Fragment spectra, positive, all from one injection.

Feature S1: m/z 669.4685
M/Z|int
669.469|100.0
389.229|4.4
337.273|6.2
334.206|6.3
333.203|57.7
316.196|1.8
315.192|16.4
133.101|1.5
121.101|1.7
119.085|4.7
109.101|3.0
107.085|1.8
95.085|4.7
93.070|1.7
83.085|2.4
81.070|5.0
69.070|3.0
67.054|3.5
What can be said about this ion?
By mass alone: 119.085 C9H11+, 109.101 C8H13+, 95.085 C7H11+, 81.070 C6H9+, 69.070 C5H9+, 67.054 C5H7+. Ranked ion formulas (unconfirmed): C39H66NaO7+, score 0.47. Retention 9.5 min.

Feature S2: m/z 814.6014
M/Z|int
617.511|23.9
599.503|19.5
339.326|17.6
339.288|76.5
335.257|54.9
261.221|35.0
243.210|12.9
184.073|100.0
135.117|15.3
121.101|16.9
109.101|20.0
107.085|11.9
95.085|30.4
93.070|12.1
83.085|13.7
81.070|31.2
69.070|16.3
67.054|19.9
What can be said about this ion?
By mass alone: 135.117 C10H15+, 109.101 C8H13+, 107.085 C8H11+, 95.085 C7H11+, 93.070 C7H9+, 83.085 C6H11+, 81.070 C6H9+, 69.070 C5H9+, 67.054 C5H7+. Retention 9.5 min.

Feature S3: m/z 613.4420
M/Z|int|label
613.440|100.0|C36H62NaO6+ precursor
334.206|5.3|
333.203|52.5|C18H30NaO4+
315.192|7.9|C18H28NaO3+
306.279|3.0|
277.216|4.0|C18H29O2+
195.099|19.0|C9H16NaO3+
133.101|3.2|C10H13+
123.117|3.5|C9H15+
121.101|3.2|
109.101|6.5|C8H13+
107.085|3.2|C8H11+
95.085|8.9|C7H11+
93.070|4.1|C7H9+
83.085|3.2|C6H11+
81.070|11.0|C6H9+
69.070|4.0|C5H9+
67.054|7.5|C5H7+
Identity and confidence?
Ion formula probably C36H62NaO6+. This ion alone may not settle the call. Retention 9.5 min.

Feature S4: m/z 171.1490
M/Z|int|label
171.149|100.0|C9H19N2O+ precursor
130.159|2.6|
130.050|1.4|
109.101|1.5|
100.112|5.2|C6H14N+
97.101|2.0|
89.071|55.6|C3H9N2O+
83.085|7.0|C6H11+
72.044|28.5|C3H6NO+
55.054|3.0|C4H7+
Which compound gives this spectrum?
Tentatively 3-Cyclohexyl-1,1-dimethylurea, CN(C)C(=O)NC1CCCCC1 (C9H18N2O, [M+H]+). Retention 9.5 min.
Chance of each structure for C9H18N2O [M+H]+: 3-Cyclohexyl-1,1-dimethylurea, CN(C)C(=O)NC1CCCCC1 (0.52); none of these (0.48)

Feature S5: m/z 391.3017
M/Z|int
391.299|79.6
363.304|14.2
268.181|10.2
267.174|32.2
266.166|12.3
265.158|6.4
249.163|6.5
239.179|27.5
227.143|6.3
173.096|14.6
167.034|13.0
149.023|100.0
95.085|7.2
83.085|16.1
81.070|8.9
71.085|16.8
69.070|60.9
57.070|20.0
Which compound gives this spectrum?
By mass alone: 95.085 C7H11+, 83.085 C6H11+, 81.070 C6H9+, 71.085 C5H11+, 69.070 C5H9+, 57.070 C4H9+. Retention 9.5 min.

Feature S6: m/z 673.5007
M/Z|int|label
673.498|100.0|C39H70NaO7+ precursor
407.242|3.4|C23H35O6+
393.261|6.2|C21H38NaO5+
337.235|13.9|C18H34NaO4+
336.222|3.1|
335.219|4.3|C18H32NaO4+
333.169|5.0|C19H25O5+
323.112|3.8|
319.226|6.1|C20H31O3+
305.174|4.5|C18H25O4+
277.107|3.4|C15H17O5+
257.102|3.0|C12H17O6+
239.091|4.6|C12H15O5+
231.101|3.7|C14H15O3+
203.107|3.1|C13H15O2+
109.101|3.3|C8H13+
95.085|3.5|C7H11+
81.070|3.8|C6H9+
Which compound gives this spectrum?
Ion formula probably C39H70NaO7+. Retention 9.5 min.

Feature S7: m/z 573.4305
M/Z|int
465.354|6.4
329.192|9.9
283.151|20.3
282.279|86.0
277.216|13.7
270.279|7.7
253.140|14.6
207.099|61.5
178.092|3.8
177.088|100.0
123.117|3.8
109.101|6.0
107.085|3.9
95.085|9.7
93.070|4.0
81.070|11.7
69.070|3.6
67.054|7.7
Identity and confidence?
By mass alone: 109.101 C8H13+, 95.085 C7H11+, 81.070 C6H9+, 67.054 C5H7+. Retention 9.5 min.

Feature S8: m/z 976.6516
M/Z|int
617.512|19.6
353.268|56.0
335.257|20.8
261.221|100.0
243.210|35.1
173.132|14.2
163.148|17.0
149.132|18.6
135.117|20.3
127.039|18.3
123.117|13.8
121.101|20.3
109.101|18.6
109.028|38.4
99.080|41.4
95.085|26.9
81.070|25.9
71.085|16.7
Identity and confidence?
By mass alone: 173.132 C13H17+, 163.148 C12H19+, 149.132 C11H17+, 135.117 C10H15+, 127.039 C6H7O3+, 123.117 C9H15+, 109.101 C8H13+, 109.028 C6H5O2+, 99.080 C6H11O+, 95.085 C7H11+, 81.070 C6H9+, 71.085 C5H11+. Retention 9.5 min.

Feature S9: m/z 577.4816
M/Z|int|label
279.231|43.8|C18H31O2+
137.132|18.7|C10H17+
135.117|19.8|C10H15+
123.117|45.3|C9H15+
121.101|24.1|
111.117|16.8|C8H15+
109.101|66.5|C8H13+
107.085|16.7|C8H11+
97.101|36.7|C7H13+
95.085|92.3|C7H11+
93.070|19.5|C7H9+
83.085|36.9|C6H11+
81.070|100.0|C6H9+
69.070|37.3|C5H9+
67.054|63.4|C5H7+
59.049|49.6|C3H7O+
57.070|24.9|C4H9+
55.054|16.8|C4H7+
What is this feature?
Ion formula probably C36H65O5+. Class: Glycerolipids. A better scan would help confirm this. Retention 9.5 min.

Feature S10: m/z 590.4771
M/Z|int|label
308.294|61.5|C20H38NO+
306.278|38.5|C20H36NO+
293.211|41.1|C18H29O3+
279.231|71.1|C18H31O2+
277.216|69.2|C18H29O2+
275.200|46.8|C18H27O2+
208.169|29.0|C13H22NO+
173.117|49.3|C9H17O3+
139.112|45.3|C9H15O+
135.117|30.5|C10H15+
123.117|31.1|C9H15+
121.101|36.8|
109.101|63.0|C8H13+
107.085|34.2|C8H11+
95.085|92.8|C7H11+
93.070|35.2|C7H9+
81.070|100.0|C6H9+
67.054|62.0|C5H7+
Annotation?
Ion formula probably C36H64NO5+. A better scan would help confirm this. Retention 9.5 min.

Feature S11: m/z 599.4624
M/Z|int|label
599.462|100.0|C36H64NaO5+ precursor
321.240|25.9|C18H34NaO3+
320.227|4.8|
319.225|37.2|C20H31O3+
308.294|8.1|
307.282|8.6|
306.279|57.2|
304.263|6.5|
177.127|4.8|C12H17O+
109.101|5.1|C8H13+
107.085|3.6|C8H11+
95.085|10.0|C7H11+
93.070|3.7|C7H9+
83.085|3.8|C6H11+
81.070|11.5|C6H9+
69.070|4.5|C5H9+
67.054|8.4|C5H7+
62.060|3.2|
Annotation?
Ion formula probably C36H64NaO5+. A better scan would help confirm this. Retention 9.6 min.

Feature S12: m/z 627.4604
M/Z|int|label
329.210|100.0|C21H29O3+
311.200|39.3|C21H27O2+
293.189|20.4|C21H25O+
247.132|15.1|C15H19O3+
189.163|37.1|C14H21+
187.148|24.4|C14H19+
147.117|41.9|C11H15+
145.101|24.4|C11H13+
141.054|31.3|C7H9O3+
133.101|21.3|C10H13+
123.044|29.9|C7H7O2+
119.085|30.2|C9H11+
109.101|66.9|C8H13+
107.085|15.8|C8H11+
105.070|17.7|C8H9+
95.085|19.1|C7H11+
95.049|22.7|C6H7O+
81.070|16.6|C6H9+
What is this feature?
Ion formula probably C39H63O6+. Retention 9.6 min.

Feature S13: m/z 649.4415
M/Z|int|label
649.442|100.0|C39H62NaO6+ precursor
631.422|5.1|
509.396|3.8|C32H54NaO3+
492.389|5.2|
491.385|26.7|C32H52NaO2+
369.203|7.1|C21H30NaO4+
355.224|6.5|C21H32NaO3+
303.229|6.3|C18H32NaO2+
227.139|3.4|C14H20NaO+
163.037|22.4|C7H8NaO3+
147.117|6.3|C11H15+
109.101|4.4|C8H13+
105.070|8.5|C8H9+
95.085|6.5|C7H11+
93.070|3.5|C7H9+
81.070|6.2|C6H9+
69.070|3.4|C5H9+
67.054|3.5|C5H7+
What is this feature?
Ion formula probably C39H62NaO6+. Retention 9.6 min.

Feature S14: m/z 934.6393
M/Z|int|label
731.413|17.1|
693.361|12.3|C40H53O10+
675.350|17.9|
637.299|21.7|C36H45O10+
619.288|18.1|
583.361|9.2|C35H51O7+
581.237|19.5|C32H37O10+
563.226|22.5|
528.303|10.1|
527.299|73.8|C31H43O7+
471.236|73.2|C27H35O7+
416.177|10.2|
415.174|100.0|C23H27O7+
219.174|55.1|C15H23O+ (piece *Cc1cc(C(C)(C)C)c(O)c(C(C)(C)C)c1)
163.111|59.4|C11H15O+
149.059|22.0|C9H9O2+
107.049|24.8|C7H7O+ hydroxybenzyl
83.049|31.7|C5H7O+
Annotation?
Likely CC(C)(C)c1cc(CCC(=O)OCC(CO)(COC(=O)CCc2cc(C(C)(C)C)c(O)c(C(C)(C)C)c2)COC(=O)CCc2cc(C(C)(C)C)c(O)c(C(C)(C)C)c2)cc(C(C)(C)C)c1O (C56H84O10, [M+NH4]+). Retention 9.6 min.
Chance of each structure for C56H84O10 [M+NH4]+: CC(C)(C)c1cc(CCC(=O)OCC(CO)(COC(=O)CCc2cc(C(C)(C)C)c(O)c(C(C)(C)C)c2)COC(=O)CCc2cc(C(C)(C)C)c(O)c(C(C)(C)C)c2)cc(C(C)(C)C)c1O (0.75); none of these (0.25)

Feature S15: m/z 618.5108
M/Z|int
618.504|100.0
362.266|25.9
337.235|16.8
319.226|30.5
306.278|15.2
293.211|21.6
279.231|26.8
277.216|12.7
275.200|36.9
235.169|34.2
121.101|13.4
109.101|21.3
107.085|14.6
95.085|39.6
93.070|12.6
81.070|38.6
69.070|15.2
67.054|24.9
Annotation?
By mass alone: 109.101 C8H13+, 107.085 C8H11+, 95.085 C7H11+, 93.070 C7H9+, 81.070 C6H9+, 69.070 C5H9+, 67.054 C5H7+. Ranked ion formulas (unconfirmed): C35H72NO5S+, score 0.09. Retention 9.6 min.

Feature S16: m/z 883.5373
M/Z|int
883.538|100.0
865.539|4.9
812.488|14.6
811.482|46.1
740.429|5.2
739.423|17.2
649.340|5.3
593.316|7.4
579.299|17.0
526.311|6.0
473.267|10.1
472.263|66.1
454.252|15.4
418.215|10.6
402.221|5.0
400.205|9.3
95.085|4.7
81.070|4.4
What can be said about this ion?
By mass alone: 95.085 C7H11+, 81.070 C6H9+. Retention 9.6 min.

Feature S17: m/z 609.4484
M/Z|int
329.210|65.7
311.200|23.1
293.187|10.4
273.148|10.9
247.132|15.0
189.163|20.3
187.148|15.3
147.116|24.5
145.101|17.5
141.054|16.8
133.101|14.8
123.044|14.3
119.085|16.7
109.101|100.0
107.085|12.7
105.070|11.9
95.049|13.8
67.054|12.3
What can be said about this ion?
By mass alone: 147.116 C11H15+, 145.101 C11H13+, 141.054 C7H9O3+, 133.101 C10H13+, 123.044 C7H7O2+, 119.085 C9H11+, 109.101 C8H13+, 107.085 C8H11+, 105.070 C8H9+, 95.049 C6H7O+, 67.054 C5H7+. Ranked ion formulas (unconfirmed): C32H66O8P+, score 0.34; C39H61O5+, score 0.16. Retention 9.6 min.

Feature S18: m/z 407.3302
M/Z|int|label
407.333|13.6|C29H43O+ precursor
375.304|21.8|C28H39+
251.179|61.3|C19H23+
249.163|14.4|C19H21+
210.113|9.9|
209.132|21.0|C16H17+
197.132|14.4|C15H17+
195.117|16.3|C15H15+
157.101|25.1|C12H13+
155.085|25.7|C12H11+
154.050|11.8|
125.132|11.3|C9H17+
109.101|10.1|C8H13+
95.085|9.0|C7H11+
83.085|29.2|C6H11+
81.070|10.0|C6H9+
69.070|100.0|C5H9+
57.070|19.9|C4H9+
Which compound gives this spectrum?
Ion formula probably C29H43O+. Retention 9.6 min.
Chance of each structure for C29H46O3 [M+H-2H2O]+: COC1C=C2C(=CCC3(C)C2CCC3C(C)C=CC(C)C(C)C)C2(C)CCC(O)CC12O (0.17); none of these (0.83)

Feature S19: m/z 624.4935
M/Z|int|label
624.494|100.0|C38H67NNaO4+ precursor
368.353|1.4|C23H46NO2+
328.262|1.2|
320.227|2.5|
319.224|30.7|C18H32NaO3+
309.297|2.0|
308.294|1.8|C20H38NO+
307.282|1.1|
306.279|3.7|C20H36NO+
301.214|1.2|C18H30NaO2+
119.086|1.2|C9H11+
109.101|1.7|C8H13+
95.085|1.9|C7H11+
93.070|1.2|
81.070|2.4|C6H9+
69.070|1.2|
67.054|1.2|
62.060|1.2|
Which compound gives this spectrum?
Ion formula probably C38H67NNaO4+. This ion alone may not settle the call. Retention 9.6 min.

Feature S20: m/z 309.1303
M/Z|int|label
309.130|100.0|C14H22NaO6+ precursor
291.195|2.7|
273.184|1.3|
193.122|0.9|C12H17O2+
137.059|1.9|C8H9O2+
136.062|0.9|
135.117|0.9|C10H15+
109.065|1.5|C7H9O+
98.060|1.3|
95.085|1.5|C7H11+
93.070|1.0|C7H9+
85.101|2.0|C6H13+
83.085|1.2|C6H11+
81.070|1.5|C6H9+
71.085|2.7|C5H11+
69.070|1.5|C5H9+
59.049|2.3|C3H7O+
57.070|3.0|C4H9+
Best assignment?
Ion formula probably C14H22NaO6+. Retention 9.6 min.

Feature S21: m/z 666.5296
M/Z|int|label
595.246|63.5|
451.115|66.2|
353.268|43.9|C21H37O4+
337.273|68.8|C21H37O3+
311.203|47.2|
308.294|41.0|C20H38NO+
145.097|57.8|
135.117|35.9|C10H15+
121.101|38.3|
109.101|75.1|C8H13+
107.085|46.5|C8H11+
99.080|36.9|C6H11O+
95.085|96.2|C7H11+
93.070|47.9|C7H9+
83.085|39.0|C6H11+
81.070|100.0|C6H9+
69.070|44.9|C5H9+
67.054|84.0|C5H7+
What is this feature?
Ion formula probably C39H72NO7+. A better scan would help confirm this. Retention 9.6 min.

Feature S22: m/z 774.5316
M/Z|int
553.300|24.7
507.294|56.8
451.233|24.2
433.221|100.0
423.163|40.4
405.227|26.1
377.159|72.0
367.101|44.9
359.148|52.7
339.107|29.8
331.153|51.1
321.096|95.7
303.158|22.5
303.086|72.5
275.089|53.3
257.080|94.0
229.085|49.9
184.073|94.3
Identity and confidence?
Unassigned. Retention 9.6 min.

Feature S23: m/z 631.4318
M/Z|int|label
631.433|100.0|C39H60NaO5+ precursor
491.385|20.7|C32H52NaO2+
351.192|12.1|C21H28NaO3+
338.276|6.0|
337.273|28.9|C21H37O3+
303.229|7.0|C18H32NaO2+
294.214|7.6|
293.211|7.8|C18H29O3+
163.037|11.0|C7H8NaO3+
147.117|7.2|C11H15+
109.101|9.4|C8H13+
105.070|11.2|C8H9+
95.085|13.9|C7H11+
93.070|6.4|C7H9+
83.085|7.2|C6H11+
81.070|14.2|C6H9+
69.070|8.1|C5H9+
67.054|11.1|C5H7+
What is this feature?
Ion formula probably C39H60NaO5+. Retention 9.6 min.

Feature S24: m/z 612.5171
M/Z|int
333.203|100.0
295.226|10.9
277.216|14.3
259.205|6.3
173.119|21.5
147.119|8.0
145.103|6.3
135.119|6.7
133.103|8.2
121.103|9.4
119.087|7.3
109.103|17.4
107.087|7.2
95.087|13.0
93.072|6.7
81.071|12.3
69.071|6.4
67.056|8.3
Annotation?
Ion formula probably C36H70NO6+. A better scan would help confirm this. Retention 9.6 min.

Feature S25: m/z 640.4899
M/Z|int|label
640.490|100.0|C38H67NNaO5+ precursor
622.470|1.5|
552.401|1.7|
359.219|2.7|C20H32NaO4+
341.208|2.3|
334.206|6.3|
333.203|57.6|C18H30NaO4+
315.192|18.3|C18H28NaO3+
313.273|2.1|
308.292|1.9|
207.099|3.2|C10H16NaO3+
177.088|4.5|C9H14NaO2+
109.101|2.1|
95.085|2.3|C7H11+
83.085|1.7|
81.070|2.3|
69.070|1.9|
57.070|1.5|
Identity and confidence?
Ion formula probably C38H67NNaO5+. This ion alone may not settle the call. Retention 9.7 min.

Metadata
Organism or sample type: Alternaria
Mass spectrometer: Q Exactive
This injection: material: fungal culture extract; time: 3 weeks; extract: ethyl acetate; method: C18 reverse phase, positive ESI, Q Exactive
Data set: Chemical and Genetic Fungal Diversity
